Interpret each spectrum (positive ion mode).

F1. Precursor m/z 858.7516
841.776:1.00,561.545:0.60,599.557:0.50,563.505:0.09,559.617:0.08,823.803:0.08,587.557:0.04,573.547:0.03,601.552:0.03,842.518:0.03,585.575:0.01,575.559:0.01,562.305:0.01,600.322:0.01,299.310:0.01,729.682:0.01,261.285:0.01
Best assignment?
Tentative composition C54H100NO6+. RT = 26.9 min.
Peaks:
599.557 = C37H75O5+
559.617 = C40H79+

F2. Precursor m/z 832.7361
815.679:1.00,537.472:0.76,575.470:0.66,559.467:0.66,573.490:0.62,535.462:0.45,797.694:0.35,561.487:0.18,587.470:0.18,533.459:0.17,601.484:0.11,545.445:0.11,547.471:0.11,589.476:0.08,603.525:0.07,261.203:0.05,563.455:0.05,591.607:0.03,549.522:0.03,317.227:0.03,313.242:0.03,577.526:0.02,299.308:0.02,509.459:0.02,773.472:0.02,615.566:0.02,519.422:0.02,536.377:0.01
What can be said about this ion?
Composition C52H98NO6+; not identified further. RT = 27.0 min

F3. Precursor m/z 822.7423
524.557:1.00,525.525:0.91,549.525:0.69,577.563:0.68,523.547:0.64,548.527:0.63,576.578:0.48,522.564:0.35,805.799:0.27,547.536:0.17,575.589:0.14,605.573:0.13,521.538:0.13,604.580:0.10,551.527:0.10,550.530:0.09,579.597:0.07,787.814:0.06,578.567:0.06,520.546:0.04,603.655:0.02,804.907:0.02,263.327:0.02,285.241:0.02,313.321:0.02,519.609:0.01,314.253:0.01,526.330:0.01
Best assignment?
Tentative composition C51H98NO6+. The selected precursor is its M+2 isotope peak. RT = 27.1 min

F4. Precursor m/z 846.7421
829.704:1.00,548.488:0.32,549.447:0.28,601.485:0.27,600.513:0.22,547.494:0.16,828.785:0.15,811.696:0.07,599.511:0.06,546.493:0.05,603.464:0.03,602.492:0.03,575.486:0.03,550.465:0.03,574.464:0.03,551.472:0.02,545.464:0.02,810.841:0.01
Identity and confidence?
Tentative composition C53H98NO6+. The selected precursor is its M+2 isotope peak. RT = 26.7 min

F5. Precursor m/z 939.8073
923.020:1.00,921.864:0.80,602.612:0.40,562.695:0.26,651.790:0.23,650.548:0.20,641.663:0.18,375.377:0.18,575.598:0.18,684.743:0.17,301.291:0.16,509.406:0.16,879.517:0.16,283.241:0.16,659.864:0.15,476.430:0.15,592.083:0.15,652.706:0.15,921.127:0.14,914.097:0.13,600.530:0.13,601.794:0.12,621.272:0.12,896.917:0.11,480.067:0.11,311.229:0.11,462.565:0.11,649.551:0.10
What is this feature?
Composition C59H107N2O6+; not identified further. This ion alone may not settle the call. RT = 27.2 min

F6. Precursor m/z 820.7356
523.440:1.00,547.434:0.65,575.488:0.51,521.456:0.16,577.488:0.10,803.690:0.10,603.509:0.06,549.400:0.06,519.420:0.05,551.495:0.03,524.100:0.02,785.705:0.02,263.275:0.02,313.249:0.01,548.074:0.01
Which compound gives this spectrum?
Tentative composition C51H98NO6+. This scan alone may not settle the call. RT = 27.2 min

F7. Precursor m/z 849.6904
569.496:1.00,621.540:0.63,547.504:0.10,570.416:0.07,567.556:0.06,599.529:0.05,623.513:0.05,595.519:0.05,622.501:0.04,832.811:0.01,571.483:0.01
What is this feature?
Composition C53H94NaO6+; not identified further. This scan alone may not settle the call. RT = 26.7 min

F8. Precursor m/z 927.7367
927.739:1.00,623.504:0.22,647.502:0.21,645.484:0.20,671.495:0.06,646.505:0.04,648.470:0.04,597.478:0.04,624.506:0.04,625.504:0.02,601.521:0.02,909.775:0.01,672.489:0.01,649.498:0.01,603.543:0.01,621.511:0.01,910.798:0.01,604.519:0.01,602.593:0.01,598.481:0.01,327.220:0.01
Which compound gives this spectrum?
Ion C59H100NaO6+, likely [M+Na]+ of C59H100O6; structure open. RT = 27.1 min.
Peaks:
927.739 = C59H100NaO6+ (precursor)
648.470 = C40H65NaO5+•
623.504 = C41H67O4+

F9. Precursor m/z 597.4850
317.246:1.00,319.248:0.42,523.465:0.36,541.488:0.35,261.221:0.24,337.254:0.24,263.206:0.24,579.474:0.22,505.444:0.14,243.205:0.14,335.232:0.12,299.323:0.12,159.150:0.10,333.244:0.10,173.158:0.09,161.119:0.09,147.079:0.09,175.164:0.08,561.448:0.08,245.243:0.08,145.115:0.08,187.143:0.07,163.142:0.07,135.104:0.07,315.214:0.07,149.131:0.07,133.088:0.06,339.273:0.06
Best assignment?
Tentative composition C39H65O4+. RT = 26.8 min

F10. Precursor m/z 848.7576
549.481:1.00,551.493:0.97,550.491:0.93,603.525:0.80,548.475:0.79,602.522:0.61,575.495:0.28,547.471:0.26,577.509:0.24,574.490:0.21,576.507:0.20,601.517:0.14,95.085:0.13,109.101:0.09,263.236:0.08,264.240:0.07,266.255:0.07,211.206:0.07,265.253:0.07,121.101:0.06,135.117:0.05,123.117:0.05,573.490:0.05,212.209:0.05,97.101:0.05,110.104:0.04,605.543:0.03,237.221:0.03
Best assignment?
Composition C53H100NO6+; not identified further. The selected precursor is its M+2 isotope peak. RT = 27.1 min

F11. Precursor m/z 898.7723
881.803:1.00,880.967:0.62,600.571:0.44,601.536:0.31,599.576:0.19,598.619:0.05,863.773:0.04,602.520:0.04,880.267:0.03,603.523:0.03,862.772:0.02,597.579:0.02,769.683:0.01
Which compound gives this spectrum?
Tentative composition C57H102NO6+. The selected precursor is its M+2 isotope peak. RT = 26.7 min

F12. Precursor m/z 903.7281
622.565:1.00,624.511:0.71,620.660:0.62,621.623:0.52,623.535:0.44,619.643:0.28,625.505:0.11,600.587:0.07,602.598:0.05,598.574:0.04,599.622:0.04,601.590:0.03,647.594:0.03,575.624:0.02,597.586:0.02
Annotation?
Tentative composition C57H98NaO6+. RT = 26.9 min

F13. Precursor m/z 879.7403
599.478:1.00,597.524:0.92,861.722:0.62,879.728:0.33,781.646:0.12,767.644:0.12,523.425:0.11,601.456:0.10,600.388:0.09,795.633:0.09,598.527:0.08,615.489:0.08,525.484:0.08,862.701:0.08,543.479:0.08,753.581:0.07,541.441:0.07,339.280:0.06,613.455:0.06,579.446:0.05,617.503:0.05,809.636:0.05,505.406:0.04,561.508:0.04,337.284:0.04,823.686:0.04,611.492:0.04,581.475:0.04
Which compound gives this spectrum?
Tentative composition C57H99O6+. RT = 26.8 min

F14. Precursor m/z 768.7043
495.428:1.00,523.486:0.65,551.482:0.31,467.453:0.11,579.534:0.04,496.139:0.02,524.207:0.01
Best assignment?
Composition C47H94NO6+; not identified further. RT = 27.1 min

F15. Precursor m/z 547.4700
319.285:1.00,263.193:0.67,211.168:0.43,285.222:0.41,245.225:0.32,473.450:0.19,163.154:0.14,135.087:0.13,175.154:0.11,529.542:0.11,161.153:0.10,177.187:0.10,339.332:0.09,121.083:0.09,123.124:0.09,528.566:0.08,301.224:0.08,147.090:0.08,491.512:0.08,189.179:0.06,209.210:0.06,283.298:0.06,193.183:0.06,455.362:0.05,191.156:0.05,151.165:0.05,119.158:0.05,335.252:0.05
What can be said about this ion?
Tentative composition C35H63O4+. RT = 27.2 min

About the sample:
Species: Homo sapiens
Instrument: LTQ Velos ETD
Method: LC-MS/MS lipidomics positive mode
Material: blood plasma
Clinical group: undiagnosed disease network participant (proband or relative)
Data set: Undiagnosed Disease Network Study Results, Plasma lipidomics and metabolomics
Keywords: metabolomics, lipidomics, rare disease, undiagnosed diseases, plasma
